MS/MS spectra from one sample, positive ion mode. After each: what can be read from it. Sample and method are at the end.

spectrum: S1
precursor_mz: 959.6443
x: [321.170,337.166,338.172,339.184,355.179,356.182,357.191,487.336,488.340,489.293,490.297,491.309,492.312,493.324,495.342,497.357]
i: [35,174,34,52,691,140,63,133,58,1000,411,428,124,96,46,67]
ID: Ion formula probably C60H88NaO8+. This scan alone may not settle the call. It comes off at 5.9 min.

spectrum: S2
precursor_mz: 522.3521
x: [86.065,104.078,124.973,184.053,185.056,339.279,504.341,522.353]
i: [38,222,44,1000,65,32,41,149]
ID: Ranked ion formulas (unconfirmed): C26H49N3NaO6+ (64% of fragment height). It comes off at 5.2 min.

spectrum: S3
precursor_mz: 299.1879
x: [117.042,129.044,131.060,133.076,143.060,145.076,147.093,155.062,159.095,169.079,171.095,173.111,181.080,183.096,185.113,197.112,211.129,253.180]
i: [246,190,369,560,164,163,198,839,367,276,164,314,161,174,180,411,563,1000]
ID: By mass alone: 145.076 C9H9N2+, 143.060 C9H7N2+, 133.076 C8H9N2+, 131.060 C8H7N2+. It comes off at 6.7 min.

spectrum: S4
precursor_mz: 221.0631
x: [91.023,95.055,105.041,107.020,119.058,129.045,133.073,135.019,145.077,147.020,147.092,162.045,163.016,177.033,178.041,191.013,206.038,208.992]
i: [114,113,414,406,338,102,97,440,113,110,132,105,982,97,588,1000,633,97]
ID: By mass alone: 147.092 C9H11N2+. It comes off at 4.0 min.

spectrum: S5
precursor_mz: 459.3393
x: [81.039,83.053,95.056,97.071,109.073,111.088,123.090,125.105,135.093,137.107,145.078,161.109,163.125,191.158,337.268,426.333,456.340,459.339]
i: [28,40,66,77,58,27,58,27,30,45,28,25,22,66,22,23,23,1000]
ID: By mass alone: 137.107 C8H13N2+. It comes off at 6.7 min.

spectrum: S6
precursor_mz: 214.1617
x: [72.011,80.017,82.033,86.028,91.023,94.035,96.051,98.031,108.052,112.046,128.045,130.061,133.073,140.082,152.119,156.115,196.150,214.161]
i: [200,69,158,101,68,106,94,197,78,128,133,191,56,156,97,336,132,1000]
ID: Precursor loses H2O to 196.150. It comes off at 3.7 min.

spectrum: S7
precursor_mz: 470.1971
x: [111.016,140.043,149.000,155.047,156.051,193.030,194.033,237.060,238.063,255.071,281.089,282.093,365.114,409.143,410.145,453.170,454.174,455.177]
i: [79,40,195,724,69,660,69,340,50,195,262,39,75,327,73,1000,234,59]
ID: Precursor loses NH3 to 453.170. It comes off at 4.1 min.

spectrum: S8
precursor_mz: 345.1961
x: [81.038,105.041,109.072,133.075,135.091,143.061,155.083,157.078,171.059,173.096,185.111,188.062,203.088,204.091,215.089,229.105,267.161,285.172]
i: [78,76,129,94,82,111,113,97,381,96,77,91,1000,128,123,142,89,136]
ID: By mass alone: 135.091 C8H11N2+, 133.075 C8H9N2+. It comes off at 4.5 min.

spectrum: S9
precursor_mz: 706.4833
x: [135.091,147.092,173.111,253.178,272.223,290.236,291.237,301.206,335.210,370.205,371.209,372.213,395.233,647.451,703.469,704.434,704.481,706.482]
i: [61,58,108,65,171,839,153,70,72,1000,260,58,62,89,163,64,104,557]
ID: By mass alone: 147.092 C9H11N2+, 135.091 C8H11N2+. It comes off at 6.4 min.

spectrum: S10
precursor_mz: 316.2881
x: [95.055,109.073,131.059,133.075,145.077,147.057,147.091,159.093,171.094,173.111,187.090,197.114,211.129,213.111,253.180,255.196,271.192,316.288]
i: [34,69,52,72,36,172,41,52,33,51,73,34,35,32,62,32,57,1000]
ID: No annotation. It comes off at 5.2 min.

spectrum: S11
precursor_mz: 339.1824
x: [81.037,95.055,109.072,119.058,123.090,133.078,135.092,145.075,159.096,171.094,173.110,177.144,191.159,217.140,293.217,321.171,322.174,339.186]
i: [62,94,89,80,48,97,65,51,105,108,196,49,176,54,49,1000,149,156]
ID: Precursor loses H2O to 321.171. By mass alone: 145.075 C9H9N2+, 135.092 C8H11N2+. It comes off at 6.7 min.

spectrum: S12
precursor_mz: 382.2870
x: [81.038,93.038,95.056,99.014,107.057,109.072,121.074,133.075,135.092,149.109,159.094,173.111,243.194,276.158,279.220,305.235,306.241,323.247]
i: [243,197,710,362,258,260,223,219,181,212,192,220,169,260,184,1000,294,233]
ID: By mass alone: 135.092 C8H11N2+. It comes off at 4.5 min.

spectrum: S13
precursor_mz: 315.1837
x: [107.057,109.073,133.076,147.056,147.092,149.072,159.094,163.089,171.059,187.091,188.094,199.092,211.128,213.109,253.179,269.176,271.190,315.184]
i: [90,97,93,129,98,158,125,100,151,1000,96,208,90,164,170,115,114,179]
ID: By mass alone: 133.076 C8H9N2+. It comes off at 6.1 min.

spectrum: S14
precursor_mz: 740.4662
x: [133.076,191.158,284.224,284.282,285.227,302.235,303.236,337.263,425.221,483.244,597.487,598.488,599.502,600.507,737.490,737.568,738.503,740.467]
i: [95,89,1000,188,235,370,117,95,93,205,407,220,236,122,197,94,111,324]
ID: By mass alone: 133.076 C8H9N2+. It comes off at 6.3 min.

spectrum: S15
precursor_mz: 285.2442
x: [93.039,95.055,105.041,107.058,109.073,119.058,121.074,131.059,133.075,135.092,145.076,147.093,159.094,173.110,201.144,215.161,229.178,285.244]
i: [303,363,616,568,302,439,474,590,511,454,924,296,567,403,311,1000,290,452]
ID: No annotation. It comes off at 6.1 min.

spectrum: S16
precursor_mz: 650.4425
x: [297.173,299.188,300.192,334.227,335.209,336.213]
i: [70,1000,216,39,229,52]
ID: Ranked ion formulas (unconfirmed): C33H65NO9P+ (100% of fragment height). It comes off at 4.4 min.

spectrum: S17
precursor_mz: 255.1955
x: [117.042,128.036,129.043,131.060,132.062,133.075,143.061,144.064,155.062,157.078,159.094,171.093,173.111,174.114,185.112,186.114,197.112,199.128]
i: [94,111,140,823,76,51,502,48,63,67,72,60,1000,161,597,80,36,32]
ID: No confident match or formula. It comes off at 6.6 min.

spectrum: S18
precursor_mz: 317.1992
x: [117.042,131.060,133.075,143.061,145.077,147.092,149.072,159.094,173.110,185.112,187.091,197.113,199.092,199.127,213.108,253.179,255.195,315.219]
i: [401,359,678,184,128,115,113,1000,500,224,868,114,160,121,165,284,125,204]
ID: By mass alone: 147.092 C9H11N2+, 143.061 C9H7N2+, 133.075 C8H9N2+, 131.060 C8H7N2+. It comes off at 6.2 min.

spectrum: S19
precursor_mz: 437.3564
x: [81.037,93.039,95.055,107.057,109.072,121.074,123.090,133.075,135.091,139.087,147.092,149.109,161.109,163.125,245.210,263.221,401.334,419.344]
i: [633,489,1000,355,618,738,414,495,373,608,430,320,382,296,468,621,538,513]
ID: Precursor loses H2O to 419.344, 2 H2O to 401.334. By mass alone: 135.091 C8H11N2+, 133.075 C8H9N2+. It comes off at 6.7 min.

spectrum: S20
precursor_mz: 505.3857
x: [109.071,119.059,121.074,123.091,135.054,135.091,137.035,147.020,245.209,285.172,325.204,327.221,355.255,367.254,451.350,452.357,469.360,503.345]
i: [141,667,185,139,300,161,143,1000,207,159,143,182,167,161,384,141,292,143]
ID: By mass alone: 135.091 C8H11N2+, 123.091 C7H11N2+. It comes off at 4.5 min.

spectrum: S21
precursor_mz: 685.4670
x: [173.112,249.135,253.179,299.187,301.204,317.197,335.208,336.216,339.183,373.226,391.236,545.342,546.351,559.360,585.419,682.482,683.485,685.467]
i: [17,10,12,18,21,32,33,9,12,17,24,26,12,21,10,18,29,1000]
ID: No confident match or formula. It comes off at 6.3 min.

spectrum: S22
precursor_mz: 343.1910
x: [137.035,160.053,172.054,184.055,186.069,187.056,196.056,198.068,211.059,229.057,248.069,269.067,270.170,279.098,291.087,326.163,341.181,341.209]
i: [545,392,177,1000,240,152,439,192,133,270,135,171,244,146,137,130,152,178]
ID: Precursor loses NH3 to 326.163. It comes off at 3.5 min.

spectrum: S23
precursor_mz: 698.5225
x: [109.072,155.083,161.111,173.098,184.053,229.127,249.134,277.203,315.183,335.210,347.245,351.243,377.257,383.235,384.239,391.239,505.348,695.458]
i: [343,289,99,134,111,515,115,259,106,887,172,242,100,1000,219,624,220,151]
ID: Not annotated. It comes off at 5.7 min.

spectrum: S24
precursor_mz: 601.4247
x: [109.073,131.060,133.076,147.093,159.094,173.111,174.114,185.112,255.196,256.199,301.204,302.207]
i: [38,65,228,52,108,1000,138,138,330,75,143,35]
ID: By mass alone: 133.076 C8H9N2+, 131.060 C8H7N2+. It comes off at 6.6 min.

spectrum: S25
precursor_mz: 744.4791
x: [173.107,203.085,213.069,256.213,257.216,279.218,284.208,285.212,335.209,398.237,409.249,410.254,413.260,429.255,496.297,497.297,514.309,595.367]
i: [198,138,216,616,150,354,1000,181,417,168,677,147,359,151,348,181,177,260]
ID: By mass alone: 173.107 C11H13N2+. It comes off at 4.4 min.

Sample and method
Organism: Asterophora lycoperdoides
Acquired on: impact HD
Setting: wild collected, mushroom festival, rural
Material: mushroom fruiting body tissue
Extract: methanol
Title: Mount Pisgah Mushrooms 2019 Samples
Repository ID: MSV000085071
